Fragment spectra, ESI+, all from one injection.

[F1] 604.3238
192.0663 20; 214.0478 1000 = C10H9NNaO3+; 215.0505 119; 216.0518 21; 248.0207 20; 355.2643 21; 357.2766 22; 413.2664 357; 414.2689 115; 415.2742 21; 431.2752 58; 447.2386 20; 604.3227 555 = C34H47NNaO7+ (precursor)
Tentative composition C34H47NNaO7+. Elutes at 6.2 min.
Structure candidates for C34H47NO7 [M+Na]+, most likely first: CC(CCC(=O)O)C1CCC2C3C(O)CC4CC(OC(=O)CC5C(=O)Nc6ccccc65)CCC4(C)C3CC(O)C12C (in silico): 23%; other: 77%

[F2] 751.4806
137.0602 9 = C8H9O2+; 175.1454 8; 184.0726 8; 357.2817 8; 358.2833 8; 359.2212 10; 359.6628 9; 360.1658 9; 361.2572 7 = C19H37O6+; 381.2616 8; 384.2248 8; 393.2599 11; 493.7538 7; 620.2983 7; 679.4590 108; 680.4630 50; 749.5728 8; 751.4807 1000 = C36H72NaO14+ (precursor)
Tentative composition C36H72NaO14+. Another ion of the same compound would help confirm this. Elutes at 6.2 min.

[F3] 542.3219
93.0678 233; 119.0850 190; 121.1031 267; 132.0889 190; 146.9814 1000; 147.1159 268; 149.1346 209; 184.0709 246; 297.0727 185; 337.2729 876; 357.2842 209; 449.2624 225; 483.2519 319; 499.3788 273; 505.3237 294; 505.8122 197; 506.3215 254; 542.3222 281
Tentative composition C26H50NNaO7P+. This scan alone may not settle the call. Elutes at 6.3 min.

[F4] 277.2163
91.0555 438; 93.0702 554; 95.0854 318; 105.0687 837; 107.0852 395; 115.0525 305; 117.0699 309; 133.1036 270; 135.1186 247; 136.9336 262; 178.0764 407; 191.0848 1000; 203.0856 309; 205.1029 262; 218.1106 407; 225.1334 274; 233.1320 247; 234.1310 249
Tentative composition C18H29O2+. Some main peaks are unassigned, so the spectrum may be mixed. Elutes at 6.3 min.

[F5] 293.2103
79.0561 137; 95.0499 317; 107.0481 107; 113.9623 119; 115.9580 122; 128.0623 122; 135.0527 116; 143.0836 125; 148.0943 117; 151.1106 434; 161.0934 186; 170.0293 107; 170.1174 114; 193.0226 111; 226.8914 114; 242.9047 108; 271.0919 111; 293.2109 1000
Tentative composition C18H29O3+. Elutes at 6.3 min.

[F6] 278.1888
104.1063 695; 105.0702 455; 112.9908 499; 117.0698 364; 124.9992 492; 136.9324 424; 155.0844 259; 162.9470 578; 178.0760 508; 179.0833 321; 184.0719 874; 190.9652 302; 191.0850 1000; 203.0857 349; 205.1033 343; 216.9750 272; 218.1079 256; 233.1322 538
Losses from the precursor: C2H7N to 233.1322. Fragments with one fitting formula: 117.0698 C9H9+, 105.0702 C8H9+, 104.1063 C5H14NO+. Often a marker: 104.1063 (choline); isomers are possible. Elutes at 6.4 min.

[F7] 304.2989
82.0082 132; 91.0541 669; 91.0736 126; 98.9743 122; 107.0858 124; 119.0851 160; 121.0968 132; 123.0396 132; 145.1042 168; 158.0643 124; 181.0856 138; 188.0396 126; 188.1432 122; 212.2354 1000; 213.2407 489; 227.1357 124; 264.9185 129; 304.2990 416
Tentative composition C21H38N+. Some main peaks are unassigned, so the spectrum may be mixed. Elutes at 6.4 min.

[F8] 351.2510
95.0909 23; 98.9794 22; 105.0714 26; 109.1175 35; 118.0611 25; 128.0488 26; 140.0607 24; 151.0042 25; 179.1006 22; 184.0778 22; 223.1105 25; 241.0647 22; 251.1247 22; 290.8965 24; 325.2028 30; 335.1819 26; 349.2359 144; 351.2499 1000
Tentative composition C19H36NaO4+. Another ion of the same compound would help confirm this. Elutes at 6.5 min.

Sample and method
Organism: Mus musculus
MS platform: maXis
Study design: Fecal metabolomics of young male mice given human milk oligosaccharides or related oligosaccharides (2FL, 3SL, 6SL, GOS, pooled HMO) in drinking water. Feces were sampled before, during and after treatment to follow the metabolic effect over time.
Treatment stage: Treatment
Material: feces
Time: day of treatment: d5
Method: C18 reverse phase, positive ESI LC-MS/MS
Treatment: 2FL in drinking water
Keywords: Metabolomics
